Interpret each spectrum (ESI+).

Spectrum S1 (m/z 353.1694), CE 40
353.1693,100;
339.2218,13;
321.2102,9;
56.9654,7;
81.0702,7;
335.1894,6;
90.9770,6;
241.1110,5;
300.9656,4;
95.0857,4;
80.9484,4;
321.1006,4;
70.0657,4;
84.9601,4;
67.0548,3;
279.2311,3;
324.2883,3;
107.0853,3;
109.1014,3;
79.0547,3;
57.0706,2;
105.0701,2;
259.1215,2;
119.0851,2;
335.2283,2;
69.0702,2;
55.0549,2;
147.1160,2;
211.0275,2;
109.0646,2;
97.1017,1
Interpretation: Small ions: 109.1014 C8H13+, 107.0853 C8H11+, 95.0857 C7H11+, 81.0702 C6H9+, 79.0547 C6H7+, 70.0657 C4H8N+, 67.0548 C5H7+, 57.0706 C4H9+. Possible markers: 70.0657 (proline immonium). The spectrum may be mixed. RT = 6.8 min

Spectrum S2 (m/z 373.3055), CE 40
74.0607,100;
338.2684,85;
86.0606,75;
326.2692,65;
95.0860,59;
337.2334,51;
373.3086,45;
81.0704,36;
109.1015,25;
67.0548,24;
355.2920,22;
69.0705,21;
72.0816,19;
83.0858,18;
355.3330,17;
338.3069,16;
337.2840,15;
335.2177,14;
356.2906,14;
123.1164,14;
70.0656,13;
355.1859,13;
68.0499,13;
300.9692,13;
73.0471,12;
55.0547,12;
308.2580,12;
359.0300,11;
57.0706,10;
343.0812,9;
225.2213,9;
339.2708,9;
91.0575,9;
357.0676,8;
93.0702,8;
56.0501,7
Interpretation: Mass differences fit H2O + NH3 to 338.2684. Likely formula C20H40N2O4 ([M+H]+, ion C20H41N2O4+). This ion alone may not settle the call. The spectrum may be mixed. RT = 6.8 min

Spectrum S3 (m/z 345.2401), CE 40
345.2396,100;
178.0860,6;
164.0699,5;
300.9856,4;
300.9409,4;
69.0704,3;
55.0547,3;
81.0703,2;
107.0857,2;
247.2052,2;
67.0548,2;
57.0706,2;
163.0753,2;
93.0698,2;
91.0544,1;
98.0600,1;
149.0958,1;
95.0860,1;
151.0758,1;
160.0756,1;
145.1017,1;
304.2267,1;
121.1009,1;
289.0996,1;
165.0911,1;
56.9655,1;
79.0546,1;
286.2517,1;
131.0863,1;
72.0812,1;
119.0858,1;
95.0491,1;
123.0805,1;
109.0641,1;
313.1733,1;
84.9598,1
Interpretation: Ion formula probably C20H34NaO3+. This ion alone may not settle the call. RT = 6.8 min

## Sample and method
Sample origin: Triticum aestivum
Acquired on: Thermo Q Exactive HF-X Orbitrap
Strain: Zhoumai 22
Extract: 80% methanol
Material: grain
Method: positive polarity, C18
Run details: cultivar: ZM22; sample source: wheat grains
Data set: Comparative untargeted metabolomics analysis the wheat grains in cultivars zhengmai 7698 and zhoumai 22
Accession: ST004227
